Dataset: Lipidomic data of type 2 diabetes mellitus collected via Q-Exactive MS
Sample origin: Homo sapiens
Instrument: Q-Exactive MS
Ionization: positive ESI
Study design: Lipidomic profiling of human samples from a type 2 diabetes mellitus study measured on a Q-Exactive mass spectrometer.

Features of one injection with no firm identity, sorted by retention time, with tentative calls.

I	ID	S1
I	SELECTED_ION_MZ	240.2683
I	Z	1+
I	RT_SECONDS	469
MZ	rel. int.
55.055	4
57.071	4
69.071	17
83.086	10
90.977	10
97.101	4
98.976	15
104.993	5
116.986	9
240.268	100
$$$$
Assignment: Composition C16H34N+; not identified further.

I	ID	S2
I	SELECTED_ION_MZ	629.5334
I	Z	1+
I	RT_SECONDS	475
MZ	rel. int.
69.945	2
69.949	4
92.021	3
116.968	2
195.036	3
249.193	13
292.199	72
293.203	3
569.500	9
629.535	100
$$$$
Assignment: Ion formula probably C36H70N4NaO3+.

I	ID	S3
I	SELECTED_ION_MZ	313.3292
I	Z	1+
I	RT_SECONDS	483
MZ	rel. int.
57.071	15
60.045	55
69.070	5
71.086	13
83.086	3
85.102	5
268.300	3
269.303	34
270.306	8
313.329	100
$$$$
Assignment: Small ions: 85.102 C6H13+, 83.086 C6H11+, 71.086 C5H11+, 69.070 C5H9+.

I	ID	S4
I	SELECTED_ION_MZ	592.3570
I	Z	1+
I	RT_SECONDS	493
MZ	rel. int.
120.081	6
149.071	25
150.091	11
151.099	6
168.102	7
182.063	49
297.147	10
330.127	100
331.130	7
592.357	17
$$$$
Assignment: Small ions: 149.071 C8H9N2O+, 120.081 C8H10N+.

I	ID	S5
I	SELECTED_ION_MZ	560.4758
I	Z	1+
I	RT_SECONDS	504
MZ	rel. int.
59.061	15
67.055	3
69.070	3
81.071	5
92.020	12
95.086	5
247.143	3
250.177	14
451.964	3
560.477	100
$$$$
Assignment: Small ions: 95.086 C7H11+, 81.071 C6H9+, 69.070 C5H9+, 67.055 C5H7+, 59.061 C2H7N2+.

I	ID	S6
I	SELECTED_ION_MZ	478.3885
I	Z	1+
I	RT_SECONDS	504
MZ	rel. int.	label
57.071	15	C4H9+
59.061	7
60.082	100
71.086	27	C5H11+
85.102	14	C6H13+
88.076	27
89.060	15
95.086	8	C7H11+
149.023	26	C8H5O3+
268.300	13	C18H38N+
$$$$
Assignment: Ion formula probably C29H52NO4+. Confidence 0.60.

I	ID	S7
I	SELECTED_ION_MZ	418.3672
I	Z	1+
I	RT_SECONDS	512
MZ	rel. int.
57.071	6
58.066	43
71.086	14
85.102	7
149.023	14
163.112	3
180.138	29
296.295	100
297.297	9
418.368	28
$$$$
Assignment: Ion formula probably C27H48NO2+.

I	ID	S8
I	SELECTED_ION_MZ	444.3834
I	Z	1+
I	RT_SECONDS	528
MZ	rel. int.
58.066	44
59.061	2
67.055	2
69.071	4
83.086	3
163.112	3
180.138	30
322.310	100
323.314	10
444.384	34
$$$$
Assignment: Composition C29H50NO2+; not identified further. Another ion of the same compound would help confirm this.

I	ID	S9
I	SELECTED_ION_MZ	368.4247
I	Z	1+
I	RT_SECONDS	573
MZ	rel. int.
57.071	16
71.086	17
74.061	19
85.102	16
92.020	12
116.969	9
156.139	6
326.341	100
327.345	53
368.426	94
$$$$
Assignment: Ion formula probably C25H54N+. Much of the strong signal is not assigned to this ion.

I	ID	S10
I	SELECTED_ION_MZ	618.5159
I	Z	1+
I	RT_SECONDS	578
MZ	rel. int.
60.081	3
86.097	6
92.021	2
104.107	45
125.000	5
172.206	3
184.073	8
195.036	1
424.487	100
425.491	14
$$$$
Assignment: Small ions: 104.107 C5H14NO+, 86.097 C5H12N+. Commonly read as 104.107 (choline), though other structures fit.

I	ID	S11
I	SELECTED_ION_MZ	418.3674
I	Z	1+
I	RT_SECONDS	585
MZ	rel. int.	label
57.071	13	C4H9+
71.086	22	C5H11+
85.102	13	C6H13+
95.050	6	C6H7O+
121.028	15	C7H5O2+
149.023	34
149.059	45	C9H9O2+
166.807	3
352.819	3
418.368	100	C27H48NO2+ (precursor)
$$$$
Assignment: Ion formula probably C27H48NO2+. Confidence 0.64.

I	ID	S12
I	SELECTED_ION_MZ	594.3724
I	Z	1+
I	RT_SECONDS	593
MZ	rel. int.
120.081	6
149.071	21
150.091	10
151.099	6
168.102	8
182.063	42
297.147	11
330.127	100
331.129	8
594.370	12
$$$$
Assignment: Small ions: 151.099 C7H11N4+, 149.071 C8H9N2O+, 120.081 C8H10N+.

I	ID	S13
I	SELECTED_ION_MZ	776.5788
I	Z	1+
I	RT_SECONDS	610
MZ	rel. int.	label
60.082	3
81.070	3
86.097	26	C5H12N+
93.070	3
95.086	3
125.000	9	C2H6O4P+
146.982	23
184.073	100	C5H15NO4P+
593.454	5	C32H66O7P+
717.443	4
$$$$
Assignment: C42H83NO9P+; most likely C42H82NO9P as [M+H]+. No structure assigned. Confidence 0.83.

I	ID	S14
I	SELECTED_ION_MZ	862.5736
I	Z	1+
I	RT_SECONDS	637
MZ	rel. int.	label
60.082	3
73.029	2
86.097	18	C5H12N+
125.000	9	C2H6O4P+
184.073	100	C5H15NO4P+
185.077	2
290.804	1
358.148	1
817.421	1
862.576	12	C52H81NO7P+ (precursor)
$$$$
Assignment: Ion formula probably C52H81NO7P+. Another ion of the same compound would help confirm this. Confidence 0.59.

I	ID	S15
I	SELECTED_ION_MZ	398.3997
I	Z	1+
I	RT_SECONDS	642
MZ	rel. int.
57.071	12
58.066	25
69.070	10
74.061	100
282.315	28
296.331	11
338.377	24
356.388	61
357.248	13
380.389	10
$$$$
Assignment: Small ions: 74.061 C3H8NO+, 69.070 C5H9+.

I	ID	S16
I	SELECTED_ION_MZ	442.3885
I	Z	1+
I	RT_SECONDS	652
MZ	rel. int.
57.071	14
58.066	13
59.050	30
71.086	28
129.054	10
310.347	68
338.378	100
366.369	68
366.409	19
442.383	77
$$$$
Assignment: Precursor loses C5H8O4 to 310.347. Small ions: 71.086 C5H11+, 58.066 C3H8N+, 57.071 C4H9+.

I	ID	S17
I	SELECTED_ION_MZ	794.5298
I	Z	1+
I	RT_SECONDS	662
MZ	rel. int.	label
67.055	14	C5H7+
86.097	66	C5H12N+
92.019	24
95.086	14	C7H11+
146.982	21	C2H5NaO4P+
184.073	79
611.463	100
612.466	15
735.454	31
794.530	67	C42H78NNaO9P+ (precursor)
$$$$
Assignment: Composition C42H78NNaO9P+; not identified further. Likely class: Glycerophospholipids. Confidence 0.92.

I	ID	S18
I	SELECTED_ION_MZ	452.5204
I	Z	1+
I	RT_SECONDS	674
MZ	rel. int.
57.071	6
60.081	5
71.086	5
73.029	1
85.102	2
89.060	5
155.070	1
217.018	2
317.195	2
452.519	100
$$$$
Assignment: Small ions: 89.060 C4H9O2+, 85.102 C6H13+, 73.029 C3H5O2+, 71.086 C5H11+, 60.081 C3H10N+. Commonly read as 89.060 (polyethylene glycol unit), though other structures fit.

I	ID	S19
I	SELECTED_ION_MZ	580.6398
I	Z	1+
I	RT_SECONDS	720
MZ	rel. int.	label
55.055	1	C4H7+
57.071	2	C4H9+
69.071	2	C5H9+
71.086	2	C5H11+
85.102	1	C6H13+
92.021	3
256.301	3	C17H38N+
338.379	2	C23H48N+
562.628	4
580.639	100	C39H82NO+ (precursor)
$$$$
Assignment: Composition C39H82NO+; not identified further. Confidence 0.98.

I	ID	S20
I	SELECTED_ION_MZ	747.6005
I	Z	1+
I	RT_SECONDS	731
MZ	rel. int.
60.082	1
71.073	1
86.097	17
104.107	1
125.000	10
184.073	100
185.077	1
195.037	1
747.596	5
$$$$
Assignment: Ranked ion formulas (unconfirmed): C41H84N2O7P+ 0.71. Assuming C41H84N2O7P+: fragments: 184.073 C5H15NO4P+, 125.000 C2H6O4P+, 86.097 C5H12N+.

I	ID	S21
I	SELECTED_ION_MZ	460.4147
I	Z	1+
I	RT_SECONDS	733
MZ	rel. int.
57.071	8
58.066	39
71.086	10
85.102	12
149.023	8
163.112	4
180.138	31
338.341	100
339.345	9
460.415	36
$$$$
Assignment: Ion formula probably C30H54NO2+.

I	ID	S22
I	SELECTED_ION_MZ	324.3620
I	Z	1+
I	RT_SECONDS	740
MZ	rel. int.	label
57.071	3	C4H9+
69.071	8	C5H9+
71.086	3	C5H11+
83.086	4	C6H11+
85.101	2	C6H13+
92.020	16
93.080	2
97.102	3	C7H13+
324.362	100	C22H46N+ (precursor)
$$$$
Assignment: Composition C22H46N+; not identified further. Confidence 1.00.

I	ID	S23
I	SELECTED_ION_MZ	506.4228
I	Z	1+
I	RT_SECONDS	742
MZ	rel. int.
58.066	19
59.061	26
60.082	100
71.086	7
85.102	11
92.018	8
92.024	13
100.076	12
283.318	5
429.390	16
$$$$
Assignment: Small ions: 100.076 C5H10NO+, 92.024 C4H2N3+, 85.102 C6H13+, 71.086 C5H11+.

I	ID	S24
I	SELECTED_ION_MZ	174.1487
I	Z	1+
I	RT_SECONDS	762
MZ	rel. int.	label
58.066	12	C3H8N+
88.022	33
92.018	3
92.024	9
98.097	100	C6H12N+ loss of C3H8O2
114.952	7
130.032	33
132.081	3
156.138	96	C9H18NO+ loss of H2O
174.148	3	C9H20NO2+ (precursor)
$$$$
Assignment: Composition C9H20NO2+; not identified further. Confidence 1.00.
Ranked candidates for C9H21NO3 [M+H-H2O]+: Triisopropanolamine, CC(O)CN(CC(C)O)CC(C)O (30%) | other (70%)

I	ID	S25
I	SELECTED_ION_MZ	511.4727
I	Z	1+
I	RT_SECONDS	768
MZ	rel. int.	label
57.071	75	C4H9+
71.086	94	C5H11+
85.102	56	C6H13+
101.060	35	C5H9O2+
111.044	32	C6H7O2+
129.054	38	C6H9O3+
236.237	100
237.240	33
264.268	30
311.258	41
$$$$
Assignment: Composition C32H63O4+; not identified further. Confidence 0.95.

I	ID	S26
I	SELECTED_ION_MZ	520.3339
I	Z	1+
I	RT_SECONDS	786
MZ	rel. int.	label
59.061	5
60.082	19
87.045	7	C4H7O2+
89.060	100	C4H9O2+ (*CCOCCO)
133.086	54	C6H13O3+ (*CCOCCOCCO)
177.111	9
184.073	10	C9H12O4+•
264.268	7
503.304	50
520.333	21	C22H50NO12+ (precursor)
$$$$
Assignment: [M+NH4]+ of C22H46O12, probably undecaethylene glycol, OCCOCCOCCOCCOCCOCCOCCOCCOCCOCCOCCO. Likely class: Organooxygen compounds. Confidence 0.83.
Ranked candidates for C22H46O12 [M+NH4]+: undecaethylene glycol, OCCOCCOCCOCCOCCOCCOCCOCCOCCOCCOCCO (83%) | other (17%)

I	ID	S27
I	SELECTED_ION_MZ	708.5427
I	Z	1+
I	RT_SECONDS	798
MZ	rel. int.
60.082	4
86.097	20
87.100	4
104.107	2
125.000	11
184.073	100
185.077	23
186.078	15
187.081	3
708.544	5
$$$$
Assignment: A weak lead: PC 30:0, C38H76NO8P, [M+H]+. The selected precursor is its M+2 isotope peak. Confidence 0.54.

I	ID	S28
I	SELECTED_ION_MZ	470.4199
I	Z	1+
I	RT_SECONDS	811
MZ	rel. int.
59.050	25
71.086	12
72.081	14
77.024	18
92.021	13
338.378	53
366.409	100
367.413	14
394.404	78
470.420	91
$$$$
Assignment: Composition C28H56NO4+; not identified further.

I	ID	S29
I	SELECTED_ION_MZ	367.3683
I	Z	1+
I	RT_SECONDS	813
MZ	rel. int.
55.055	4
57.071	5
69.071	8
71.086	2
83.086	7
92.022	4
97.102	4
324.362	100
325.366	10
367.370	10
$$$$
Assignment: C23H47N2O+; most likely C23H46N2O as [M+H]+. No structure assigned.

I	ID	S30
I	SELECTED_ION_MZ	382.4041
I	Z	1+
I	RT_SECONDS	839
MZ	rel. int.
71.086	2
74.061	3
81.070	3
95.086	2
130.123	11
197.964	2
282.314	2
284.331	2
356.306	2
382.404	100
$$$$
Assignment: Ranked ion formulas (unconfirmed): C25H52NO+ 0.88. The first would be C25H51NO as [M+H]+. Assuming C25H52NO+: main product ions: 130.123 C7H16NO+, 95.086 C7H11+, 81.070 C6H9+, 74.061 C3H8NO+, 71.086 C5H11+.

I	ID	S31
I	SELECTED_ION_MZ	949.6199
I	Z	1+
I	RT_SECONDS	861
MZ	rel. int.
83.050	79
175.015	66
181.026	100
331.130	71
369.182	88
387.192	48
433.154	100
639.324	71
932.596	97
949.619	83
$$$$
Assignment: Precursor loses NH3 to 932.596. Small ions: 83.050 C5H7O+.

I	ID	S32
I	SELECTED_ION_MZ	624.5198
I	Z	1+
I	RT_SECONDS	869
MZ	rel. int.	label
57.071	14	C4H9+
67.055	11	C5H7+
71.086	19	C5H11+
81.070	17	C6H9+
83.086	11	C6H11+
85.102	9	C6H13+
95.086	20	C7H11+
313.273	100
314.277	9
589.483	32	C37H65O5+ loss of H2O + NH3
$$$$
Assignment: Composition C37H70NO6+; not identified further. Confidence 0.95.

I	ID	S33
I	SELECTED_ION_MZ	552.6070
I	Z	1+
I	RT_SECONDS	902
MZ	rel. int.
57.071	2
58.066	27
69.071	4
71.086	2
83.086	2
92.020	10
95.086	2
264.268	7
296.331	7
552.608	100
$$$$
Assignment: Small ions: 95.086 C7H11+, 83.086 C6H11+, 71.086 C5H11+, 69.071 C5H9+.

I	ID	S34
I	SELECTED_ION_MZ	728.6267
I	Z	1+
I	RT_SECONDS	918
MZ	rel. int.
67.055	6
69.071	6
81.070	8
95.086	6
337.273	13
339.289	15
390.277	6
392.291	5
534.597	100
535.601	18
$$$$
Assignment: Small ions: 95.086 C7H11+, 81.070 C6H9+, 69.071 C5H9+.
